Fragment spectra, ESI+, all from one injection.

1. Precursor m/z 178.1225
88.0221 29
91.0546 137 C7H7+ (C4H9NO lost)
95.0865 8
97.9924 7
109.1023 7
116.9737 5
119.0493 470 C8H7O+ (C3H9N lost)
120.0542 42
121.0663 19 C8H9O+ (C3H7N lost)
121.1025 7
132.1035 15
155.9747 32
172.9542 14
178.1225 999 C11H16NO+ precursor
The ion is C11H16NO+. This scan alone may not settle the call. Confidence 0.97. Retention time: 382 s.

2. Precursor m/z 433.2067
83.0497 67 C5H7O+
101.0601 23
111.0443 135 C6H7O2+
113.0599 22
127.0754 45 C7H11O2+
129.0546 45 C6H9O3+
155.0702 999 C8H11O3+
156.0735 97
173.0808 208 C8H13O4+
174.0840 22
199.0964 15
217.1068 160 C10H17O5+
218.1101 20
261.1328 21
345.1544 18
389.1801 81 C18H29O9+ (C2H4O lost)
390.1833 20
433.2065 361 C20H33O10+ precursor
[M+H]+ of C20H32O10; best candidate, uncertain: 1,4,7,14,17,20-hexaoxacyclohexacosane-8,13,21,26-tetrone, O=C1CCCCC(=O)OCCOCCOC(=O)CCCCC(=O)OCCOCCO1. Confidence 0.67. Retention time: 383 s.
Chance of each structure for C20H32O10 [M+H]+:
  1,4,7,14,17,20-hexaoxacyclohexacosane-8,13,21,26-tetrone, O=C1CCCCC(=O)OCCOCCOC(=O)CCCCC(=O)OCCOCCO1 67%
  other 33%

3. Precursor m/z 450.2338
83.0497 44 C5H7O+
83.0867 23
111.0456 117 C6H7O2+
127.0771 29
129.0563 36
155.0702 999 C8H11O3+
156.0737 95
173.0808 239 C8H13O4+
174.0860 14
217.1071 180 C10H17O5+
218.1138 25
345.1604 26
389.1795 94 C18H29O9+ (C2H7NO lost)
390.1904 29
433.1501 33
433.2065 832 C20H33O10+ (NH3 lost)
434.2099 250
435.2213 28
[M+NH4]+ of C20H32O10, probably 1,4,7,14,17,20-hexaoxacyclohexacosane-8,13,21,26-tetrone, O=C1CCCCC(=O)OCCOCCOC(=O)CCCCC(=O)OCCOCCO1. Class: Carboxylic acids and derivatives. Confidence 0.74. Retention time: 383 s.
Chance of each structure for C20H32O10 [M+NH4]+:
  1,4,7,14,17,20-hexaoxacyclohexacosane-8,13,21,26-tetrone, O=C1CCCCC(=O)OCCOCCOC(=O)CCCCC(=O)OCCOCCO1 74%
  other 26%

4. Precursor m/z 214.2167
83.0867 9
84.9602 28
85.1017 23 C6H13+
87.0453 9
99.0809 25 C6H11O+
102.9715 9
111.0456 10
116.1448 32 C7H18N+ (C6H10O lost)
128.1449 10 C8H18N+ (C5H10O lost)
130.1227 225 C7H16NO+ (C6H12 lost)
131.1260 18
155.0721 14
157.0280 10
158.9300 13
176.9381 35
194.9488 20
204.9341 17
214.2164 999 C13H28NO+ precursor
Tentative composition C13H28NO+. This scan alone may not settle the call. Confidence 0.89. Retention time: 384 s.

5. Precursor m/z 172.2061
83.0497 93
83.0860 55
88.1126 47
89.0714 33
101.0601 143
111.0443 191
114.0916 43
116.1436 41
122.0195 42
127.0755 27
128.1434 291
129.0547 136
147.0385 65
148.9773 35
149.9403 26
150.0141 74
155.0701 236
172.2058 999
Tentative composition C11H26N+. The call may need more than this one scan. Retention time: 384 s.

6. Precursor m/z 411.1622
85.1024 36 C6H13+
89.0601 169 C4H9O2+
133.0859 111 C6H13O3+
151.0986 8 C6H15O4+
177.1138 11 C8H17O4+
215.2045 11
219.7647 9
239.1518 42 C10H23O6+
301.1452 17 C16H22NaO4+
365.2950 49
366.2979 16
411.1619 999 C18H28NaO9+ precursor
Likely formula C18H28O9 ([M+Na]+, ion C18H28NaO9+). Another ion of the same compound would help confirm this. Confidence 0.78. Retention time: 385 s.

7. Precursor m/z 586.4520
85.1017 184 C6H13+
87.0445 60 C4H7O2+
89.0602 999 C4H9O2+
90.0636 60
97.1025 38
99.1179 34
107.0714 18
117.0912 64 C6H13O2+
133.0859 570 C6H13O3+
134.0911 38
155.1808 20
177.1122 185 C8H17O4+
221.1419 40
243.2358 63
287.2620 45
415.2613 35
569.4369 50
586.4573 20 C29H64NO10+ precursor
[M+NH4]+ of C29H60O10; probably CCCCCCCCCCCOCCOCCOCCOCCOCCOCCOCCOCCOCCO or a near isomer. Confidence 0.70. Retention time: 386 s.
Chance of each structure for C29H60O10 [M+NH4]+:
  CCCCCCCCCCCOCCOCCOCCOCCOCCOCCOCCOCCOCCO 70%
  other 30%

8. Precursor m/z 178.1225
81.0711 7
88.0220 33
91.0547 123 C7H7+ (C4H9NO lost)
92.0586 6
93.0708 6
95.0866 16
109.1023 8
116.9729 8
119.0493 460 C8H7O+ (C3H9N lost)
120.0526 52
121.0664 17
132.1037 21
137.0977 8
155.9766 35
172.9543 15
178.1225 999 C11H16NO+ precursor
The ion is C11H16NO+. This scan alone may not settle the call. Confidence 0.97. Retention time: 387 s.

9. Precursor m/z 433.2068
83.0497 70 C5H7O+
101.0600 20
111.0443 139 C6H7O2+
113.0600 20
127.0754 44 C7H11O2+
129.0547 51 C6H9O3+
155.0702 999 C8H11O3+
156.0735 94
173.0808 207 C8H13O4+
174.0842 19
199.0965 20
217.1069 152 C10H17O5+
218.1103 22
261.1335 21
345.1535 20
389.1801 84 C18H29O9+ (C2H4O lost)
390.1839 22
433.2065 354 C20H33O10+ precursor
[M+H]+ of C20H32O10; best candidate, uncertain: 1,4,7,14,17,20-hexaoxacyclohexacosane-8,13,21,26-tetrone, O=C1CCCCC(=O)OCCOCCOC(=O)CCCCC(=O)OCCOCCO1. Class: Carboxylic acids and derivatives. Confidence 0.67. Retention time: 389 s.
Chance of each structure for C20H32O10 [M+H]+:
  1,4,7,14,17,20-hexaoxacyclohexacosane-8,13,21,26-tetrone, O=C1CCCCC(=O)OCCOCCOC(=O)CCCCC(=O)OCCOCCO1 67%
  other 33%

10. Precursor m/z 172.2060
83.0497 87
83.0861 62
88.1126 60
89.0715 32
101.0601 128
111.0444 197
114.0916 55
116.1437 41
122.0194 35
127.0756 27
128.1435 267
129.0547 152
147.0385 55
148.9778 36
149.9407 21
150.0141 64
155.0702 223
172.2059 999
Tentative composition C11H26N+. The call may need more than this one scan. Retention time: 390 s.

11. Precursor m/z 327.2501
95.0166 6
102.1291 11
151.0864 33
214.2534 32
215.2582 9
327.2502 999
The ion is C17H36NaO4+. Another ion of the same compound would help confirm this. Retention time: 392 s.

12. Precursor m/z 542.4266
85.1017 156 C6H13+
87.0454 54 C4H7O2+
89.0602 999 C4H9O2+
90.0643 43
107.0710 32
117.0926 56 C6H13O2+
133.0860 550 C6H13O3+
134.0910 22
177.1147 200
178.1167 18
199.2075 24
200.2397 17
221.1409 34
243.2355 91
287.2618 35
371.2333 53
525.3990 95 C27H57O9+ (NH3 lost)
526.4080 37
Tentatively CCCCCCCCCCCOCCOCCOCCOCCOCCOCCOCCOCCO or a related isomer (C27H56O9, [M+NH4]+). Class: Organooxygen compounds. Confidence 0.51. Retention time: 393 s.
Chance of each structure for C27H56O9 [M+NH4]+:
  CCCCCCCCCCCOCCOCCOCCOCCOCCOCCOCCOCCO 51%
  other 49%

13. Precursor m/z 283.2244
81.0705 50 C6H9+
83.0861 46 C6H11+
84.9609 12
89.0608 14
95.0860 50 C7H11+
97.1026 37 C7H13+
99.0808 50 C6H11O+
107.0861 17 C8H11+
109.1027 46 C8H13+
121.1023 14 C9H13+
123.1181 12 C9H15+
135.1182 31 C10H15+
172.2072 21
186.2215 273
187.2273 13
198.2237 12
265.2565 15
283.2241 999 C15H32NaO3+ precursor
The ion is C15H32NaO3+. Another ion of the same compound would help confirm this. Confidence 0.94. Retention time: 394 s.

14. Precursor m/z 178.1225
88.0230 33
91.0547 147 C7H7+ (C4H9NO lost)
95.0866 10
109.1024 8
116.9736 7
119.0493 508 C8H7O+ (C3H9N lost)
120.0528 46
121.0663 22 C8H9O+ (C3H7N lost)
123.1182 8
128.9519 5
132.1028 15
142.9688 6
155.9747 41
172.9545 7
178.1225 999 C11H16NO+ precursor
The ion is C11H16NO+. This scan alone may not settle the call. Confidence 0.97. Retention time: 394 s.

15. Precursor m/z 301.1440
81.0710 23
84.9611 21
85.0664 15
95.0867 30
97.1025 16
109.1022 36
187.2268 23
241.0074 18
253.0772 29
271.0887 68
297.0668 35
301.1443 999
Tentative composition C16H22NaO4+. This scan alone may not settle the call. Retention time: 394 s.

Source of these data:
Species: Homo sapiens
MS platform: Q Exactive
Preparation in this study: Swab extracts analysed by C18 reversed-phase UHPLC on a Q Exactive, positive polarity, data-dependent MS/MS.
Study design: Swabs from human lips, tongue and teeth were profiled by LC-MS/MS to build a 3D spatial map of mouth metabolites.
Material: mouth swab
Method: C18 RP-UHPLC, Q Exactive, positive mode
Title: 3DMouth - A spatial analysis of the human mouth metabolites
